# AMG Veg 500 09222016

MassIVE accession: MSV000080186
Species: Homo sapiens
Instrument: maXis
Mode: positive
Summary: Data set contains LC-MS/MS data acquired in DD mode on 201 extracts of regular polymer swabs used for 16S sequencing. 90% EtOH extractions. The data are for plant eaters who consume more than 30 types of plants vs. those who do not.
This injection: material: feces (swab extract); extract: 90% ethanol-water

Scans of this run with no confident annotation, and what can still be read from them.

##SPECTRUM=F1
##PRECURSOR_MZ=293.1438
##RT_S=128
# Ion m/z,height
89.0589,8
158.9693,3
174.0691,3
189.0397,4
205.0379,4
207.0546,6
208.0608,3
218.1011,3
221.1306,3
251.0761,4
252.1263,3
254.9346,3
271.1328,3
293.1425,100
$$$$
Small ions: 89.0589 C4H9O2+. Often a marker: 89.0589 (polyethylene glycol unit); isomers are possible.

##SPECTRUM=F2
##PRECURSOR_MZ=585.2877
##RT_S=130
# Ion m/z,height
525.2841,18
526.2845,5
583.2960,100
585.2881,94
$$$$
Ion formula C24H50KO13+; adduct and structure open. Another ion of the same compound would help confirm this.

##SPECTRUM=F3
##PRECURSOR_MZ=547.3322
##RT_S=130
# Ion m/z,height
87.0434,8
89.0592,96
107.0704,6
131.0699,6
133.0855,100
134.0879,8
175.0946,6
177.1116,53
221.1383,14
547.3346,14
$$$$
Likely dodecaethylene glycol, OCCOCCOCCOCCOCCOCCOCCOCCOCCOCCOCCOCCO (C24H50O13, [M+H]+). Likely class: Organooxygen compounds. Confidence 0.71.
Peak formulas, by exact mass: m/z 547.3346 C24H51O13+ precursor; m/z 221.1383 C10H21O5+; m/z 177.1116 C8H17O4+; m/z 133.0855 C6H13O3+; m/z 131.0699 C6H11O3+; m/z 107.0704 C4H11O3+; m/z 89.0592 C4H9O2+; m/z 87.0434 C4H7O2+
Structure candidates for C24H50O13 [M+H]+, most likely first: dodecaethylene glycol, OCCOCCOCCOCCOCCOCCOCCOCCOCCOCCOCCOCCO 0.71; none of these 0.29

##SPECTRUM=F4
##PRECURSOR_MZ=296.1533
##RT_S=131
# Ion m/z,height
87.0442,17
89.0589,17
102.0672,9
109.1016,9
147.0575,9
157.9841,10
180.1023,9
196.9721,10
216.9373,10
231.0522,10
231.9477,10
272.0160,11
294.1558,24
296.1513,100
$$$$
Small ions: 109.1016 C8H13+, 89.0589 C4H9O2+, 87.0442 C4H7O2+. Often a marker: 89.0589 (polyethylene glycol unit); isomers are possible.

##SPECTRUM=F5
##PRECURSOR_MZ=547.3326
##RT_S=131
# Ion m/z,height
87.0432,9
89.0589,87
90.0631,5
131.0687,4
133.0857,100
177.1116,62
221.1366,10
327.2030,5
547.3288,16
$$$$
Likely dodecaethylene glycol, OCCOCCOCCOCCOCCOCCOCCOCCOCCOCCOCCOCCO (C24H50O13, [M+H]+). Likely class: Organooxygen compounds. Confidence 0.70.
Peak formulas, by exact mass: m/z 547.3288 C24H51O13+ precursor; m/z 177.1116 C8H17O4+; m/z 133.0857 C6H13O3+; m/z 89.0589 C4H9O2+; m/z 87.0432 C4H7O2+
Structure candidates for C24H50O13 [M+H]+, most likely first: dodecaethylene glycol, OCCOCCOCCOCCOCCOCCOCCOCCOCCOCCOCCOCCO 0.70; none of these 0.30

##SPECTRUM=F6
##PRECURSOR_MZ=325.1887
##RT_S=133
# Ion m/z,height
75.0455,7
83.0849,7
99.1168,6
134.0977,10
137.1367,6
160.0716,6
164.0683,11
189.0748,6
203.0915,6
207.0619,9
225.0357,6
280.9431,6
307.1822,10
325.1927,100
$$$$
Small ions: 99.1168 C7H15+, 83.0849 C6H11+.

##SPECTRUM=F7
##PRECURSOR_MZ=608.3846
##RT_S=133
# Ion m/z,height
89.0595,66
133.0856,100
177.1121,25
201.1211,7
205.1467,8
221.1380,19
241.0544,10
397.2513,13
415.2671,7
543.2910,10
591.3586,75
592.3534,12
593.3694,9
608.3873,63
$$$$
Likely HO-PEG13-OH, OCCOCCOCCOCCOCCOCCOCCOCCOCCOCCOCCOCCOCCO (C26H54O14, [M+NH4]+). Likely class: Organooxygen compounds. Confidence 0.80.
Peak formulas, by exact mass: m/z 608.3873 C26H58NO14+ precursor; m/z 592.3534 C25H54NO14+ (CH4 lost); m/z 591.3586 C26H55O14+ (NH3 lost); m/z 241.0544 C7H13O9+; m/z 221.1380 C10H21O5+; m/z 177.1121 C8H17O4+; m/z 133.0856 C6H13O3+; m/z 89.0595 C4H9O2+
Structure candidates for C26H54O14 [M+NH4]+, most likely first: HO-PEG13-OH, OCCOCCOCCOCCOCCOCCOCCOCCOCCOCCOCCOCCOCCO 0.80; none of these 0.20

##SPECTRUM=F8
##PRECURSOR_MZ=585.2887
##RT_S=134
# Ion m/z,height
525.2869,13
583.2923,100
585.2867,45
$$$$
Best ion formula, uncertain: C24H50KO13+. Another ion of the same compound would help confirm this. Much of the strong signal is not assigned to this ion.

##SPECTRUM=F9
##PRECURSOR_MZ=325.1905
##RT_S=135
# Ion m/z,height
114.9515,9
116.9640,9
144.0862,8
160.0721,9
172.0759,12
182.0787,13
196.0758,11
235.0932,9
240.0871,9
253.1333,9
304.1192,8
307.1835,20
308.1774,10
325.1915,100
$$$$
Best ion formula, uncertain: C20H25N2O2+.

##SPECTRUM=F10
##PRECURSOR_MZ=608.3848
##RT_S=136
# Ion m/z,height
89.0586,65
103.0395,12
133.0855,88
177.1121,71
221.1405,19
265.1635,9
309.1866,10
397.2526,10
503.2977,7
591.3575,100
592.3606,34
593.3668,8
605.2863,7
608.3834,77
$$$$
[M+NH4]+ of C26H54O14: HO-PEG13-OH, OCCOCCOCCOCCOCCOCCOCCOCCOCCOCCOCCOCCOCCO. This scan alone may not settle the call. Confidence 0.93.
Peak formulas, by exact mass: m/z 608.3834 C26H58NO14+ precursor; m/z 591.3575 C26H55O14+ (NH3 lost); m/z 265.1635 C12H25O6+; m/z 221.1405 C13H19NO2+•; m/z 177.1121 C8H17O4+; m/z 133.0855 C6H13O3+; m/z 103.0395 C4H7O3+
Structure candidates for C26H54O14 [M+NH4]+, most likely first: HO-PEG13-OH, OCCOCCOCCOCCOCCOCCOCCOCCOCCOCCOCCOCCOCCO 0.93; none of these 0.07

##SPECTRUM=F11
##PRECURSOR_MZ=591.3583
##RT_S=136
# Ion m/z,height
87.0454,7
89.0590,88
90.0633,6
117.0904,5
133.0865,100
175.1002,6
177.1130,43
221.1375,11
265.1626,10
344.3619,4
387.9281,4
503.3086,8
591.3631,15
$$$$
Likely HO-PEG13-OH, OCCOCCOCCOCCOCCOCCOCCOCCOCCOCCOCCOCCOCCO (C26H54O14, [M+H]+). Likely class: Organooxygen compounds. This scan alone may not settle the call. Confidence 0.87.
Peak formulas, by exact mass: m/z 591.3631 C26H55O14+ precursor; m/z 221.1375 C10H21O5+; m/z 177.1130 C8H17O4+; m/z 133.0865 C6H13O3+; m/z 117.0904 C6H13O2+; m/z 89.0590 C4H9O2+
Structure candidates for C26H54O14 [M+H]+, most likely first: HO-PEG13-OH, OCCOCCOCCOCCOCCOCCOCCOCCOCCOCCOCCOCCOCCO 0.87; none of these 0.13

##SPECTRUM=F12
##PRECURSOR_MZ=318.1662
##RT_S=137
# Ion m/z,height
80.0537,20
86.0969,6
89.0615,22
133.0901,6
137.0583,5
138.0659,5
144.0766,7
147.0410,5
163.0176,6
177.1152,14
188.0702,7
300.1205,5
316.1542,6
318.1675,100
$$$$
Small ions: 144.0766 C5H10N3O2+, 138.0659 C6H8N3O+, 86.0969 C5H12N+. Often a marker: 86.0969 (leucine or isoleucine immonium); isomers are possible.

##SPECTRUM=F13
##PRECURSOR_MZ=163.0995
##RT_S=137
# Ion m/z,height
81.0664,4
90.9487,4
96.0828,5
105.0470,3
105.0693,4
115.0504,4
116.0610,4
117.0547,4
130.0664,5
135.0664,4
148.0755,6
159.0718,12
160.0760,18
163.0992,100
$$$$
Small ions: 135.0664 C6H7N4+, 105.0693 C8H9+.

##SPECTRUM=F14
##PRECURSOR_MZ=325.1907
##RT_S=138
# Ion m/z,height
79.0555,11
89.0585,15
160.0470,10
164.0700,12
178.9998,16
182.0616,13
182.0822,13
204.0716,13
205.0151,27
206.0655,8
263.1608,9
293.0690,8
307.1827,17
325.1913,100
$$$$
Best ion formula, uncertain: C20H25N2O2+.

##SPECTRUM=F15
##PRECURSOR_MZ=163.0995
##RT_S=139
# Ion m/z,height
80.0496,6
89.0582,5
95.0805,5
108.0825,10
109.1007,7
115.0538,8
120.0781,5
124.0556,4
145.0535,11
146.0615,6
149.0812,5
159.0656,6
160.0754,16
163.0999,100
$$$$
Small ions: 109.1007 C8H13+, 80.0496 C5H6N+.

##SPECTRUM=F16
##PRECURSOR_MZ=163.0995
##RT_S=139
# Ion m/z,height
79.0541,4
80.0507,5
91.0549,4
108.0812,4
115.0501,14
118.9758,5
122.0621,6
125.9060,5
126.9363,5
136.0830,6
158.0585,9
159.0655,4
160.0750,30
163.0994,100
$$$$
Small ions: 108.0812 C7H10N+, 91.0549 C7H7+.

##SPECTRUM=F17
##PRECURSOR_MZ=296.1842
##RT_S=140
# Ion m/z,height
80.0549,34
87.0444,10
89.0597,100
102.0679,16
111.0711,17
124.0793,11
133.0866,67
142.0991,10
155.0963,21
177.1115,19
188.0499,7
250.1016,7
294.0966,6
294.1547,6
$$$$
Best ion formula, uncertain: C16H26NO4+. This scan alone may not settle the call. Confidence 0.67.
Peak formulas, by exact mass: m/z 87.0444 C4H7O2+

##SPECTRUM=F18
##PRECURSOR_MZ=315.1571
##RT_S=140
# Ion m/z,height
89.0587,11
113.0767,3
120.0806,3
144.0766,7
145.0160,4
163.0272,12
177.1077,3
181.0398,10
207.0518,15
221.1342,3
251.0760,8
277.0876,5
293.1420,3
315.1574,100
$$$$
Small ions: 144.0766 C5H10N3O2+, 120.0806 C8H10N+. Often a marker: 120.0806 (phenylalanine immonium); isomers are possible.

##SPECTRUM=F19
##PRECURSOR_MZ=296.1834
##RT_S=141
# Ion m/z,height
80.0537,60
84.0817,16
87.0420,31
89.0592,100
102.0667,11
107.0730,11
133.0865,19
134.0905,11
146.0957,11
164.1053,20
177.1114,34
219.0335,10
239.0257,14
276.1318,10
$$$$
Small ions: 146.0957 C10H12N+, 133.0865 C6H13O3+, 89.0592 C4H9O2+. Often a marker: 133.0865 (polyethylene glycol unit), 89.0592 (polyethylene glycol unit); isomers are possible.

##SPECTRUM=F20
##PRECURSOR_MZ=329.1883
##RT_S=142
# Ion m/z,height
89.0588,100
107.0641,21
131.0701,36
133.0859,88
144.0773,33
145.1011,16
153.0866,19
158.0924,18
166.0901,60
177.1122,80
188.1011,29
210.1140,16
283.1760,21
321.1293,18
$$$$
Small ions: 145.1011 C11H13+, 133.0859 C6H13O3+, 131.0701 C6H11O3+. Often a marker: 133.0859 (polyethylene glycol unit); isomers are possible.

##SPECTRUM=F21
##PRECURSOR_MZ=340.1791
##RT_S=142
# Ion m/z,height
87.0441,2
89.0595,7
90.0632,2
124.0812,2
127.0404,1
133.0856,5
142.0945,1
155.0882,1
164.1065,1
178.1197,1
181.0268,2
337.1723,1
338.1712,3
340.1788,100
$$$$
Small ions: 89.0595 C4H9O2+, 87.0441 C4H7O2+. Often a marker: 89.0595 (polyethylene glycol unit); isomers are possible.

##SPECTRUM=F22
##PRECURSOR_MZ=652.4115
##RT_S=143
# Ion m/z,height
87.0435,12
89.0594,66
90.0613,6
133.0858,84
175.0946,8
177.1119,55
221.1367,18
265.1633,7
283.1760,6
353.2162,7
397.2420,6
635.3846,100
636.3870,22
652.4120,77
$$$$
Likely HO-PEG14-OH, OCCOCCOCCOCCOCCOCCOCCOCCOCCOCCOCCOCCOCCOCCO (C28H58O15, [M+NH4]+). Likely class: Organooxygen compounds. Confidence 0.85.
Peak formulas, by exact mass: m/z 652.4120 C28H62NO15+ precursor; m/z 635.3846 C28H59O15+ (NH3 lost); m/z 353.2162 C16H33O8+; m/z 283.1760 C12H27O7+; m/z 265.1633 C12H25O6+; m/z 177.1119 C8H17O4+; m/z 133.0858 C6H13O3+; m/z 89.0594 C4H9O2+; m/z 87.0435 C4H7O2+
Structure candidates for C28H58O15 [M+NH4]+, most likely first: HO-PEG14-OH, OCCOCCOCCOCCOCCOCCOCCOCCOCCOCCOCCOCCOCCOCCO 0.85; none of these 0.15

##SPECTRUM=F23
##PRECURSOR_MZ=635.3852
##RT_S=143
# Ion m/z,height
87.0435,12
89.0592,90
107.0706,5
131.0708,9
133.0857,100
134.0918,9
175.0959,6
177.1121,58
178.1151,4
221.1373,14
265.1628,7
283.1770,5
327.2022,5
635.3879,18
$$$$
Tentatively HO-PEG14-OH, OCCOCCOCCOCCOCCOCCOCCOCCOCCOCCOCCOCCOCCOCCO (C28H58O15, [M+H]+). Likely class: Organooxygen compounds. Confidence 0.68.
Peak formulas, by exact mass: m/z 635.3879 C28H59O15+ precursor; m/z 327.2022 C14H31O8+; m/z 221.1373 C10H21O5+; m/z 177.1121 C8H17O4+; m/z 175.0959 C8H15O4+; m/z 133.0857 C6H13O3+; m/z 131.0708 C6H11O3+; m/z 107.0706 C4H11O3+; m/z 89.0592 C4H9O2+; m/z 87.0435 C4H7O2+
Structure candidates for C28H58O15 [M+H]+, most likely first: HO-PEG14-OH, OCCOCCOCCOCCOCCOCCOCCOCCOCCOCCOCCOCCOCCOCCO 0.68; none of these 0.32

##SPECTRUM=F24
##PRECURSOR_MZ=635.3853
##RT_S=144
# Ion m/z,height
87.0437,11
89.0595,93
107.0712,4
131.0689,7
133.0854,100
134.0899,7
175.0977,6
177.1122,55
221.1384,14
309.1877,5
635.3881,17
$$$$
Likely HO-PEG14-OH, OCCOCCOCCOCCOCCOCCOCCOCCOCCOCCOCCOCCOCCOCCO (C28H58O15, [M+H]+). Likely class: Organooxygen compounds. Confidence 0.81.
Peak formulas, by exact mass: m/z 635.3881 C28H59O15+ precursor; m/z 221.1384 C10H21O5+; m/z 177.1122 C8H17O4+; m/z 133.0854 C6H13O3+; m/z 89.0595 C4H9O2+; m/z 87.0437 C4H7O2+
Structure candidates for C28H58O15 [M+H]+, most likely first: HO-PEG14-OH, OCCOCCOCCOCCOCCOCCOCCOCCOCCOCCOCCOCCOCCOCCO 0.81; none of these 0.19

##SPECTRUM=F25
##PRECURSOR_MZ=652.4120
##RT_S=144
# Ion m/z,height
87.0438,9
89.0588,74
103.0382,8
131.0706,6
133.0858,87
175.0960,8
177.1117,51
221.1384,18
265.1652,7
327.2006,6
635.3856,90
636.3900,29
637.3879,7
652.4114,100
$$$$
Likely HO-PEG14-OH, OCCOCCOCCOCCOCCOCCOCCOCCOCCOCCOCCOCCOCCOCCO (C28H58O15, [M+NH4]+). Likely class: Organooxygen compounds. Confidence 0.85.
Peak formulas, by exact mass: m/z 652.4114 C28H62NO15+ precursor; m/z 635.3856 C28H59O15+ (NH3 lost); m/z 327.2006 C14H31O8+; m/z 265.1652 C12H25O6+; m/z 221.1384 C10H21O5+; m/z 177.1117 C8H17O4+; m/z 175.0960 C8H15O4+; m/z 133.0858 C6H13O3+; m/z 131.0706 C6H11O3+; m/z 103.0382 C4H7O3+; m/z 89.0588 C4H9O2+; m/z 87.0438 C4H7O2+
Structure candidates for C28H58O15 [M+NH4]+, most likely first: HO-PEG14-OH, OCCOCCOCCOCCOCCOCCOCCOCCOCCOCCOCCOCCOCCOCCO 0.85; none of these 0.15

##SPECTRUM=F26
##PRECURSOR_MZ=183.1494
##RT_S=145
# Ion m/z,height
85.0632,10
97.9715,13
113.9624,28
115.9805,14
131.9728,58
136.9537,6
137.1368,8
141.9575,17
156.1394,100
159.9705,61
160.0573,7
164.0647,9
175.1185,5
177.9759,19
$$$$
Ion formula C10H19N2O+; adduct and structure open. This scan alone may not settle the call. Much of the strong signal is not assigned to this ion.

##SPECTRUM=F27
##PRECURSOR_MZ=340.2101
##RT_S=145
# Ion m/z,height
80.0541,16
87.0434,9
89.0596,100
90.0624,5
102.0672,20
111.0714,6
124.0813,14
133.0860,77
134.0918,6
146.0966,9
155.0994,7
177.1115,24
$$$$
Small ions: 146.0966 C10H12N+, 133.0860 C6H13O3+, 89.0596 C4H9O2+, 87.0434 C4H7O2+. Often a marker: 133.0860 (polyethylene glycol unit), 89.0596 (polyethylene glycol unit); isomers are possible. Formula candidates: C18H30NO5+, score 0.16.

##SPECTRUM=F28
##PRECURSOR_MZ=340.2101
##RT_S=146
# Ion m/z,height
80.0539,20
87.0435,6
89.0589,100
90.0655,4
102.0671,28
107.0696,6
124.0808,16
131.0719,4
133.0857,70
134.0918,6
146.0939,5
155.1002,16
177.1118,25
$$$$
Small ions: 107.0696 C4H11O3+, 89.0589 C4H9O2+, 87.0435 C4H7O2+. Often a marker: 89.0589 (polyethylene glycol unit); isomers are possible. Formula candidates: C18H30NO5+, score 0.18.

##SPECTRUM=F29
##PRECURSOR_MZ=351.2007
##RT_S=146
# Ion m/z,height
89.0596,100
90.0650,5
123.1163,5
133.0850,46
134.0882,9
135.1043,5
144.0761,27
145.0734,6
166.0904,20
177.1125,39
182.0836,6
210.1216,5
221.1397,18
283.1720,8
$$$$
Small ions: 144.0761 C5H10N3O2+, 123.1163 C9H15+, 89.0596 C4H9O2+. Often a marker: 89.0596 (polyethylene glycol unit); isomers are possible.
